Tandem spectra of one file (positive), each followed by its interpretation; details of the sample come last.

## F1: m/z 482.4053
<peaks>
(71.086,2)
(87.044,2)
(89.060,100)
(98.984,16)
(100.988,3)
(133.086,58)
(177.112,14)
(195.123,5) (C8H19O5+)
(239.149,5) (C10H23O6+)
(283.175,62) (C12H27O7+)
</peaks>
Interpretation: Likely formula C25H52O7 ([M+NH4]+, ion C25H56NO7+). Observed at 13.1 min.
Chance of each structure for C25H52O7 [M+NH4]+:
  CCCCCCCCCCCCCOCCOCCOCCOCCOCCOCCO: 0.27
  CCCCCCCCCCCC(C)OCCOCCOCCOCCOCCOCCO (in silico): 0.08
  not listed: 0.65

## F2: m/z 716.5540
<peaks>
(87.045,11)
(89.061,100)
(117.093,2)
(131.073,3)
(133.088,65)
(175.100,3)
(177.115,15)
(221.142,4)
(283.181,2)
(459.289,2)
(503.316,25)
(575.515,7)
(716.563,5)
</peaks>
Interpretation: Ion formula probably C36H78NO12+. This scan alone may not settle the call. Observed at 13.0 min.

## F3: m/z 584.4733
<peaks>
(87.044,5) (C4H7O2+)
(89.060,100) (C4H9O2+)
(133.086,61)
(177.112,13) (C8H17O4+)
(221.138,3)
(283.175,4) (C12H27O7+)
(327.201,4) (C14H31O8+)
(371.228,42) (C16H35O9+)
</peaks>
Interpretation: [M+NH4]+ of C30H62O9; a weak lead is CCCCCCCCCCCCCCOCCOCCOCCOCCOCCOCCOCCOCCO or something close to it. Observed at 13.0 min.
Chance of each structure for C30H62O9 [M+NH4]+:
  CCCCCCCCCCCCCCOCCOCCOCCOCCOCCOCCOCCOCCO: 0.60
  not listed: 0.40

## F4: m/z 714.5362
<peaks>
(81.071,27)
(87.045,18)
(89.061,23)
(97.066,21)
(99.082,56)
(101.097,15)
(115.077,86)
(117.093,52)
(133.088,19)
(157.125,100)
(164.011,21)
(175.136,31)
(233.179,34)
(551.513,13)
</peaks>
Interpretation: Ion formula probably C36H76NO12+. Observed at 13.0 min.

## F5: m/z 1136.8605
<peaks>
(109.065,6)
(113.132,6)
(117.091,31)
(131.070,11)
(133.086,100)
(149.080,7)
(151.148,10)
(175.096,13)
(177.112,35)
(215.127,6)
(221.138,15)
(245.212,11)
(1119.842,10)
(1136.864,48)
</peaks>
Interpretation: Small ions: 151.148 C11H19+, 149.080 C6H13O4+, 131.070 C6H11O3+, 117.091 C6H13O2+, 113.132 C8H17+, 109.065 C7H9O+. Observed at 13.1 min.

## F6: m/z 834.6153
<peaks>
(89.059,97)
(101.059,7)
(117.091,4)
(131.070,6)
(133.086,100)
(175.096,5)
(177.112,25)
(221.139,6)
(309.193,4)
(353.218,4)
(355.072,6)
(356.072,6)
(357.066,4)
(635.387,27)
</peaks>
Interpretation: Small ions: 131.070 C6H11O3+, 101.059 C5H9O2+, 89.059 C4H9O2+. Observed at 13.0 min.

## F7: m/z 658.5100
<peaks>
(87.044,8) (C4H7O2+)
(89.060,100) (C4H9O2+)
(131.070,3)
(133.086,66)
(177.112,16) (C8H17O4+)
(221.139,3)
(283.176,3)
(371.228,2)
(415.254,3)
(459.279,30) (C20H43O11+)
(658.507,2) (precursor)
</peaks>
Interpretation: Likely formula C33H68O11 ([M+NH4]+, ion C33H72NO11+). Observed at 13.0 min.
Chance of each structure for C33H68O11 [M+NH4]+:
  C13-Alcohol-10-ethoxylate, CCCCCCCCCCCCCOCCOCCOCCOCCOCCOCCOCCOCCOCCOCCO: 0.23
  CCCCCCCCCCCC(C)OCCOCCOCCOCCOCCOCCOCCOCCOCCOCCO: 0.20
  CC(C)CCCCCCCCCCOCCOCCOCCOCCOCCOCCOCCOCCOCCOCCO: 0.05
  not listed: 0.52

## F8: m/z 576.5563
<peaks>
(89.059,51)
(107.070,3)
(133.086,28)
(151.096,5) (C6H15O4+)
(177.112,6)
(195.123,100) (C8H19O5+)
</peaks>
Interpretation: Likely formula C34H70O5 ([M+NH4]+, ion C34H74NO5+). Observed at 13.0 min.
Chance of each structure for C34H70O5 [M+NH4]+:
  CCCCCCCCCCCCCCCCCCCCCCCCCCOCCOCCOCCOCCO (in silico): 0.17
  CCCCCCCCCCCCCOCCOCCOCCOCCOCCCCCCCCCCCCC: 0.07
  not listed: 0.76

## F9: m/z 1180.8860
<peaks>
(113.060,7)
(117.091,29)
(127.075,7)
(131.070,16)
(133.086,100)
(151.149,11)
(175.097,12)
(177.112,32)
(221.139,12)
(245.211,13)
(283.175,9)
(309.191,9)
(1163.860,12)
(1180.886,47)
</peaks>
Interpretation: Small ions: 131.070 C6H11O3+, 127.075 C7H11O2+, 117.091 C6H13O2+, 113.060 C6H9O2+. Observed at 13.0 min.

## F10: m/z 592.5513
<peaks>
(87.044,3)
(89.059,75)
(133.086,55)
(151.096,6) (C6H15O4+)
(177.112,7)
(195.123,8) (C8H19O5+)
(239.149,100) (C10H23O6+)
(592.554,3) (precursor)
</peaks>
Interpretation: Likely formula C34H70O6 ([M+NH4]+, ion C34H74NO6+). Observed at 13.0 min.
Chance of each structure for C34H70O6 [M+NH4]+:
  CCCCCCCCCCCCCCCCCCCCCCCCOCCOCCOCCOCCOCCO (in silico): 0.12
  CCCCCCCCCCCCOCCOCCOCCOCCOCCOCCCCCCCCCCCC: 0.12
  not listed: 0.76

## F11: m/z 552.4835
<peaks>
(83.085,4)
(85.101,9) (C6H13+)
(87.044,4)
(89.060,100)
(90.063,14)
(97.101,4) (C7H13+)
(117.090,3)
(133.086,39)
(134.090,8)
(177.113,10)
(283.177,10)
(284.181,6)
(385.183,3)
(536.461,12)
</peaks>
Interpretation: [M+NH4]+ of C30H62O7; a weak lead is CCCCCCCCCCCCCCCCCCOCCOCCOCCOCCOCCOCCO or something close to it. Observed at 13.0 min.
Chance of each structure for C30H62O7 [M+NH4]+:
  CCCCCCCCCCCCCCCCCCOCCOCCOCCOCCOCCOCCO: 0.69
  not listed: 0.31

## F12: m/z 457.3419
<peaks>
(120.966,77)
(233.091,100) (C8H19NaO4P+)
(251.102,3)
(345.216,80) (C16H35NaO4P+)
(457.342,67) (precursor)
</peaks>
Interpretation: Likely Tris(2-ethylhexyl)phosphate, CCCCC(CC)COP(=O)(OCC(CC)CCCC)OCC(CC)CCCC (C24H51O4P, [M+Na]+). Likely class: Organic phosphoric acids and derivatives. Observed at 13.1 min.
Chance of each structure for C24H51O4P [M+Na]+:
  Tris(2-ethylhexyl)phosphate, CCCCC(CC)COP(=O)(OCC(CC)CCCC)OCC(CC)CCCC: 0.85
  trioctyl phosphate, CCCCCCCCOP(=O)(OCCCCCCCC)OCCCCCCCC: 0.05
  not listed: 0.10

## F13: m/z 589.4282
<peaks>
(87.044,3) (C4H7O2+)
(89.060,8) (C4H9O2+)
(97.101,8) (C7H13+)
(115.112,18) (C7H15O+)
(116.115,5)
(117.091,3) (C6H13O2+)
(125.096,31) (C8H13O+)
(126.099,11)
(127.112,3) (C8H15O+)
(133.086,3)
(143.107,19) (C8H15O2+)
(144.110,7)
(385.178,3)
(589.432,100) (precursor)
</peaks>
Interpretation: [M+Na]+ of C30H62O9; a weak lead is CCCCCCCCCCCCCCOCCOCCOCCOCCOCCOCCOCCOCCO or something close to it. This ion alone may not settle the call. Observed at 13.0 min.

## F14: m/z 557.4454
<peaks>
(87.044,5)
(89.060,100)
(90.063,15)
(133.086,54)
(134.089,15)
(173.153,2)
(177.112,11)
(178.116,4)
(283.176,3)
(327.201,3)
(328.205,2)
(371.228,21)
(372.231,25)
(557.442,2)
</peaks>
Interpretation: [M+NH4]+ of C28H58O9; probably Octaethylene glycol monododecyl ether, CCCCCCCCCCCCOCCOCCOCCOCCOCCOCCOCCOCCO or a near isomer. What was isolated is the M+1 isotope of that ion. Observed at 13.1 min.

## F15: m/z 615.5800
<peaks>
(87.043,6) (C4H7O2+)
(89.059,100)
(90.062,15)
(133.085,57)
(134.089,13)
(177.112,11)
(178.115,3)
(187.070,4)
(189.086,10)
(221.138,3)
(331.185,8)
(415.254,16)
(416.258,20)
(615.580,24) (precursor)
</peaks>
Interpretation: [M+Na]+ of C38H76N2O2; a weak lead is CCCCCCCCCCCCCCCCCC(=O)NCCNC(=O)CCCCCCCCCCCCCCCCC or something close to it. This ion alone may not settle the call. Observed at 13.0 min.

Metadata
Organism or sample type: Burkholderia
Mass spectrometer: Orbitrap ID-X
Preparation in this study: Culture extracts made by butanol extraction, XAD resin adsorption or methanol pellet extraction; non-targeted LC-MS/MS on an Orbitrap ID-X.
Extract: XAD resin
Medium: M9
Method: Orbitrap ID-X LC-MS/MS
Project: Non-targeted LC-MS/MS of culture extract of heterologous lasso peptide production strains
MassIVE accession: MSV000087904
